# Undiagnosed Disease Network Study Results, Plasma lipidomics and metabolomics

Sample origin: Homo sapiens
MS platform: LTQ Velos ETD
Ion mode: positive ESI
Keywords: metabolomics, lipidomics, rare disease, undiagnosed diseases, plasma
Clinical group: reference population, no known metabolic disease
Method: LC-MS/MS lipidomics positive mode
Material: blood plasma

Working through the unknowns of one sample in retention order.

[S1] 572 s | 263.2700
95.085 [0.081] C7H11+ loss of C7H24N2O2 / 104.992 [0.102] / 109.101 [0.091] C8H13+ loss of C6H22N2O2 / 121.102 [0.053] C9H13+ loss of C5H22N2O2 /
123.117 [0.067] C9H15+ loss of C5H20N2O2 / 132.139 [1.000] C7H18NO+ loss of C7H17NO / 133.101 [0.049] / 135.117 [0.048] C10H15+ loss of C4H20N2O2 /
147.117 [0.046] / 149.133 [0.047] / 161.133 [0.050] / 163.148 [0.048] /
175.149 [0.051] / 245.155 [0.054] / 245.227 [0.445]
Tentative composition C14H35N2O2+. A better scan would help confirm this.

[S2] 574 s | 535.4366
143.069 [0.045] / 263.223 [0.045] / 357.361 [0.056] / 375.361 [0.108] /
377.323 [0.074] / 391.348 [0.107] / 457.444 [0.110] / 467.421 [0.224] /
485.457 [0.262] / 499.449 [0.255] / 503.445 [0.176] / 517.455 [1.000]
Tentative composition C33H59O5+. A better scan would help confirm this. Some main peaks are unassigned, so the spectrum may be mixed.

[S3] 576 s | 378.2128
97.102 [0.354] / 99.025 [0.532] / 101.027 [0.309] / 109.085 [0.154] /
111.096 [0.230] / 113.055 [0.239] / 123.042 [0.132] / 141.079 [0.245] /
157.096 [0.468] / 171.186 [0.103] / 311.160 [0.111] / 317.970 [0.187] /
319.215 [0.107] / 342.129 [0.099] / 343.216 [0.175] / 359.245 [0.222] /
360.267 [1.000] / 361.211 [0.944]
Low-mass fragments fit 171.186 C10H23N2+, 97.102 C7H13+.

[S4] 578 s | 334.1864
91.054 [0.289] C7H7+ / 95.085 [0.277] C7H11+ / 97.065 [0.974] C6H9O+ / 99.044 [1.000] C5H7O2+ /
101.059 [0.417] C5H9O2+ / 109.065 [0.219] C7H9O+ / 113.060 [0.470] C6H9O2+ / 115.076 [0.432] C6H11O2+ /
123.945 [0.137] / 125.060 [0.260] C7H9O2+ / 131.070 [0.545] C6H11O3+ / 141.091 [0.248] C8H13O2+ loss of C7H15NO5 /
169.086 [0.603] C9H13O3+ loss of C6H15NO4 / 214.182 [0.147] / 215.128 [0.945] C11H19O4+ loss of C4H9NO3 / 221.082 [0.152] C12H13O4+ loss of C3H15NO3 /
247.202 [0.150] / 268.129 [0.159]
Likely formula C15H24O7 ([M+NH4]+, ion C15H28NO7+). A better scan would help confirm this.

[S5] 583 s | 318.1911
97.053 [0.147] / 99.026 [0.233] / 109.089 [0.065] / 113.089 [0.057] /
115.071 [0.090] / 123.126 [0.053] / 127.114 [0.044] / 141.169 [0.043] /
155.116 [0.051] / 157.057 [0.392] / 169.076 [0.082] / 183.154 [0.049] /
243.089 [0.071] / 283.093 [0.115] / 301.164 [1.000] C15H25O6+ loss of NH3
Tentative composition C15H28NO6+. A better scan would help confirm this.

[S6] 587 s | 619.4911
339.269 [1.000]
Candidate ion formulas, none certain: C38H67O6+ 0.18.

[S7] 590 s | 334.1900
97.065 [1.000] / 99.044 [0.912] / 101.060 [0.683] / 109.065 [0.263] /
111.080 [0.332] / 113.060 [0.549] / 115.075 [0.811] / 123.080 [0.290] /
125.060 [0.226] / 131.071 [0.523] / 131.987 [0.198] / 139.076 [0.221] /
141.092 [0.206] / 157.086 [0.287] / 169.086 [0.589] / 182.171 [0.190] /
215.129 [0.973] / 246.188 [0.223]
Low-mass fragments fit 157.086 C8H13O3+, 141.092 C8H13O2+, 131.071 C6H11O3+, 123.080 C8H11O+, 115.075 C6H11O2+, 111.080 C7H11O+, 99.044 C5H7O2+.

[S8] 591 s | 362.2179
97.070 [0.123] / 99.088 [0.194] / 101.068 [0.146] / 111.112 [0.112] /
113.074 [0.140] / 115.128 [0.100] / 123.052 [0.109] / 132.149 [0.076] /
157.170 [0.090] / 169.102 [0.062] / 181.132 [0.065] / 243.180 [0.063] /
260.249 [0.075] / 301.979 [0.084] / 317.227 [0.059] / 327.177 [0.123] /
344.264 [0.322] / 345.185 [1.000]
The ion is C17H32NO7+. A better scan would help confirm this. Some main peaks are unassigned, so the spectrum may be mixed.
